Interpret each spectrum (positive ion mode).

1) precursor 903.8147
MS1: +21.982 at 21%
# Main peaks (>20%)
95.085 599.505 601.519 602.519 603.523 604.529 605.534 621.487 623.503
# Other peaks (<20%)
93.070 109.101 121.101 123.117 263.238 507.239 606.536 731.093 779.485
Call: Fragments with one fitting formula: 123.117 C9H15+, 109.101 C8H13+, 95.085 C7H11+, 93.070 C7H9+. Retention time: 721 s. CE 35.

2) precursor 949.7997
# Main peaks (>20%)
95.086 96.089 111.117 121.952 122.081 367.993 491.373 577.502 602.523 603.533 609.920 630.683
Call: Fragments with one fitting formula: 122.081 C4H12NO3+, 111.117 C8H15+, 95.086 C7H11+. Retention time: 722 s. CE 35.

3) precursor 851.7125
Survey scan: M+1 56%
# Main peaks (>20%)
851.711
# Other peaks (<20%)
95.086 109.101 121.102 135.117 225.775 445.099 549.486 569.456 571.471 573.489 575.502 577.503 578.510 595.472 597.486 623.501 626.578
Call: Likely formula C53H96O6 ([M+Na]+, ion C53H96NaO6+). A better scan would help confirm this. Retention time: 723 s. CE 35.
Peak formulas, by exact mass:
- m/z 851.711 C53H96NaO6+ (precursor)
- m/z 623.501 C39H68NaO4+
- m/z 595.472 C37H64NaO4+
- m/z 573.489 C37H65O4+
- m/z 109.101 C8H13+
- m/z 95.086 C7H11+

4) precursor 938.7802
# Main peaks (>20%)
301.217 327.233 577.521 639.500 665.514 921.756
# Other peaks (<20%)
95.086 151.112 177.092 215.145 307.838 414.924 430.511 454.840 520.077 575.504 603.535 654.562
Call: Fragments with one fitting formula: 151.112 C10H15O+, 95.086 C7H11+. Retention time: 723 s. CE 35.

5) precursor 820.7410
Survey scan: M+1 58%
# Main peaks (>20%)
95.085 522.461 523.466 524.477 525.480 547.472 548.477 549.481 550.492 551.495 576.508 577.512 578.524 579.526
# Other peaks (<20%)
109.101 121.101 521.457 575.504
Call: Composition C51H98NO6+; not identified further. Retention time: 723 s. CE 35.

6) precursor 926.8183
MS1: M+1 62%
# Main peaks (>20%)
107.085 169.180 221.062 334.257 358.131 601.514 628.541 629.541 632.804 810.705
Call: Composition C59H108NO6+; not identified further. Retention time: 724 s. CE 35.

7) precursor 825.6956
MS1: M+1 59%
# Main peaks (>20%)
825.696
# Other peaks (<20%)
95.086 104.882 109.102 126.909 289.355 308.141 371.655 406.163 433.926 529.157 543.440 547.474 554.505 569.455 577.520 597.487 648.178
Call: Best ion formula, uncertain: C51H94NaO6+. Retention time: 724 s. CE 35.
Peak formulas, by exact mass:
- m/z 825.696 C51H94NaO6+ (precursor)
- m/z 597.487 C37H66NaO4+
- m/z 577.520 C37H69O4+
- m/z 569.455 C35H62NaO4+
- m/z 547.474 C35H63O4+
- m/z 109.102 C8H13+
- m/z 95.086 C7H11+

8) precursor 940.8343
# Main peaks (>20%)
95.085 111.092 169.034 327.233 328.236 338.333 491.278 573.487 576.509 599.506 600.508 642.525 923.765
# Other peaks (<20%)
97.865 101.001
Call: Best ion formula, uncertain: C60H110NO6+. Retention time: 725 s. CE 35.

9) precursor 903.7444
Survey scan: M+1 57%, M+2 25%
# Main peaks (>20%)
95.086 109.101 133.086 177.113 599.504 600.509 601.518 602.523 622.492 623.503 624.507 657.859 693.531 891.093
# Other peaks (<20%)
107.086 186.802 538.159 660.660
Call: Likely formula C57H100O6 ([M+Na]+, ion C57H100NaO6+). Retention time: 726 s. CE 35.
Peak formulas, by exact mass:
- m/z 660.660 C48H84+•
- m/z 624.507 C39H69NaO4+•
- m/z 622.492 C39H67NaO4+•
- m/z 599.504 C39H67O4+
- m/z 109.101 C8H13+
- m/z 107.086 C8H11+
- m/z 95.086 C7H11+

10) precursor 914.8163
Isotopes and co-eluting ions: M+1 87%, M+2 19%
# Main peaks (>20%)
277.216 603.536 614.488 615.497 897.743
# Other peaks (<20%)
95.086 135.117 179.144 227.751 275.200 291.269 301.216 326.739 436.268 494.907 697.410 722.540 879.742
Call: Likely formula C58H104O6 ([M+NH4]+, ion C58H108NO6+). Retention time: 726 s. CE 35.
Peak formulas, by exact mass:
- m/z 615.497 C39H67O5+
- m/z 603.536 C39H71O4+
- m/z 436.268 C24H38NO6+
- m/z 301.216 C20H29O2+
- m/z 291.269 C20H35O+
- m/z 277.216 C18H29O2+
- m/z 275.200 C18H27O2+
- m/z 179.144 C12H19O+
- m/z 95.086 C7H11+

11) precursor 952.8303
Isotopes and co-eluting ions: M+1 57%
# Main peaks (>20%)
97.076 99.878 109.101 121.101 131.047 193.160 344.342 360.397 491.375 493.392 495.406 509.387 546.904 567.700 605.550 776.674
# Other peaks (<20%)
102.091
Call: Best ion formula, uncertain: C61H110NO6+. A better scan would help confirm this. Retention time: 726 s. CE 35.
Peak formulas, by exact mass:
- m/z 776.674 C48H90NO6+
- m/z 605.550 C39H73O4+
- m/z 509.387 C33H51NO3+•
- m/z 495.406 C30H55O5+
- m/z 493.392 C33H51NO2+•
- m/z 491.375 C30H51O5+
- m/z 109.101 C8H13+

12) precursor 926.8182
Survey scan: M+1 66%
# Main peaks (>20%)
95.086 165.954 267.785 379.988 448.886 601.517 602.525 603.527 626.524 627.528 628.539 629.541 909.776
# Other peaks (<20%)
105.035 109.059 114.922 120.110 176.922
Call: Composition C59H108NO6+; not identified further. Retention time: 727 s. CE 35.

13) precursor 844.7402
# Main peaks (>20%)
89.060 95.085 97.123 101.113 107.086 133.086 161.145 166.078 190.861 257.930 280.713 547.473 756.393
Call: Best ion formula, uncertain: C53H98NO6+. Retention time: 727 s. CE 35.

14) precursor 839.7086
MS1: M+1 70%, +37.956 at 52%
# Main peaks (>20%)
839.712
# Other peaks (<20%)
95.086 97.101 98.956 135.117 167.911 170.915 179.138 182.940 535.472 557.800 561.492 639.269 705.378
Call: Composition C52H96NaO6+; not identified further. A better scan would help confirm this. Retention time: 728 s. CE 35.

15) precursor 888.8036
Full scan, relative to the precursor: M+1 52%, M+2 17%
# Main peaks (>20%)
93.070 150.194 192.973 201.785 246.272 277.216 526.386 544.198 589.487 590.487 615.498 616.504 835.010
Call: Best ion formula, uncertain: C56H106NO6+. Much of the strong signal is not assigned to this ion. Retention time: 729 s. CE 35.

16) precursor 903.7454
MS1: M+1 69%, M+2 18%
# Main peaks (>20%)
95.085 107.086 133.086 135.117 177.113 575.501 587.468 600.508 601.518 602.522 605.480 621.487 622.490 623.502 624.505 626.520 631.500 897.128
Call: Best ion formula, uncertain: C57H100NaO6+. A better scan would help confirm this. Retention time: 729 s. CE 35.
Peak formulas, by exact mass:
- m/z 605.480 C37H65O6+
- m/z 587.468 C37H63O5+
- m/z 575.501 C35H68NaO4+
- m/z 107.086 C8H11+
- m/z 95.085 C7H11+

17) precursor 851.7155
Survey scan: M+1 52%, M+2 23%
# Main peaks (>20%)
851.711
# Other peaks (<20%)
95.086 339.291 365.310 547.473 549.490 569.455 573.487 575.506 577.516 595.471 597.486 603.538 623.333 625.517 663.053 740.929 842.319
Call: Best ion formula, uncertain: C53H96NaO6+. Retention time: 729 s. CE 35.
Peak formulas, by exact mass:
- m/z 851.711 C53H96NaO6+ (precursor)
- m/z 595.471 C37H64NaO4+
- m/z 577.516 C35H70NaO4+
- m/z 575.506 C37H67O4+
- m/z 549.490 C35H65O4+
- m/z 547.473 C35H63O4+
- m/z 95.086 C7H11+

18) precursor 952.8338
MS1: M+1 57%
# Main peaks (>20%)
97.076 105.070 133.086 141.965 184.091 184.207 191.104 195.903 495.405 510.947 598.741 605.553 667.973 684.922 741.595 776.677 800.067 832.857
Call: Best ion formula, uncertain: C61H110NO6+. Retention time: 729 s. CE 35.

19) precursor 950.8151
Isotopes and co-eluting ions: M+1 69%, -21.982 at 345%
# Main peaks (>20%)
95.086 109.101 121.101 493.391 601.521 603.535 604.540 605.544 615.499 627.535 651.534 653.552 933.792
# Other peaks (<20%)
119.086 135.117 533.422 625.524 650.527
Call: Composition C61H108NO6+; not identified further. A better scan would help confirm this. Retention time: 730 s. CE 35.
Peak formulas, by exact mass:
- m/z 933.792 C61H105O6+ (loss of NH3)
- m/z 653.552 C43H73O4+
- m/z 651.534 C43H71O4+
- m/z 650.527 C43H70O4+•
- m/z 627.535 C41H71O4+
- m/z 615.499 C39H67O5+
- m/z 603.535 C39H71O4+
- m/z 601.521 C39H69O4+
- m/z 533.422 C33H57O5+
- m/z 493.391 C33H51NO2+•
- m/z 119.086 C9H11+
- m/z 109.101 C8H13+
- m/z 95.086 C7H11+

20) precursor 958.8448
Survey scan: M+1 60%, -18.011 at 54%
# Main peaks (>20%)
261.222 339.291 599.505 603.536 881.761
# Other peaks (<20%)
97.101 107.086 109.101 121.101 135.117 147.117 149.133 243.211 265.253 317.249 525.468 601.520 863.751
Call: Fragments with one fitting formula: 149.133 C11H17+, 147.117 C11H15+, 109.101 C8H13+, 107.086 C8H11+, 97.101 C7H13+. Retention time: 730 s. CE 35.

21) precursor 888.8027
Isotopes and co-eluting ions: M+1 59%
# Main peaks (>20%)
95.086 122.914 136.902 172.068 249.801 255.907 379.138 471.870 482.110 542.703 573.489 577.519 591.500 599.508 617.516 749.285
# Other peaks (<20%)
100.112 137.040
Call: Best ion formula, uncertain: C56H106NO6+. Retention time: 730 s. CE 35.

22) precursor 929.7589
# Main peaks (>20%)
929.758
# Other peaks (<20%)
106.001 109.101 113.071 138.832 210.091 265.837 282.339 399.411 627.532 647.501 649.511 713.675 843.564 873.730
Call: Best ion formula, uncertain: C61H101O6+. A better scan would help confirm this. The spectrum may be mixed. Retention time: 731 s. CE 35.

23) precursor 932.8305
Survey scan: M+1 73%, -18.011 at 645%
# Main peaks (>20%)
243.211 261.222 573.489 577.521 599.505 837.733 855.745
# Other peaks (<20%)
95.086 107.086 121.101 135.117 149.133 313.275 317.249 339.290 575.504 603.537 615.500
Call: Fragments with one fitting formula: 149.133 C11H17+, 107.086 C8H11+, 95.086 C7H11+. Retention time: 731 s. CE 35.

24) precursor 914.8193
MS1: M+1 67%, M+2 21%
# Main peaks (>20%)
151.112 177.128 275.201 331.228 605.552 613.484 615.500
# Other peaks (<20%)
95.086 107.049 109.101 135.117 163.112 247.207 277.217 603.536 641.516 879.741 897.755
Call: Best ion formula, uncertain: C58H108NO6+. Retention time: 732 s. CE 35.
Peak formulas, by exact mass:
- m/z 615.500 C39H67O5+
- m/z 605.552 C39H73O4+
- m/z 603.536 C39H71O4+
- m/z 331.228 C21H31O3+
- m/z 277.217 C18H29O2+
- m/z 275.201 C18H27O2+
- m/z 247.207 C17H27O+
- m/z 177.128 C12H17O+
- m/z 163.112 C11H15O+
- m/z 151.112 C10H15O+
- m/z 109.101 C8H13+
- m/z 107.049 C7H7O+
- m/z 95.086 C7H11+

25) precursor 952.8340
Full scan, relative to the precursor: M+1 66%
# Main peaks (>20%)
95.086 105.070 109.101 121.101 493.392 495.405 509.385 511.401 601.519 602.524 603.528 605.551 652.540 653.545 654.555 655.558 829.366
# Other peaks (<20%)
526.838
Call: Best ion formula, uncertain: C61H110NO6+. Retention time: 732 s. CE 35.

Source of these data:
Source: Homo sapiens
Instrument: Obitrap ID-X Tribrid
Sample metadata: time: 2-10 days (fresh, pre-placement); material: tibial bone; method: reversed-phase C18, positive ESI, lipidomics; decomposition stage: Fresh; clinical group: deceased body donor
Data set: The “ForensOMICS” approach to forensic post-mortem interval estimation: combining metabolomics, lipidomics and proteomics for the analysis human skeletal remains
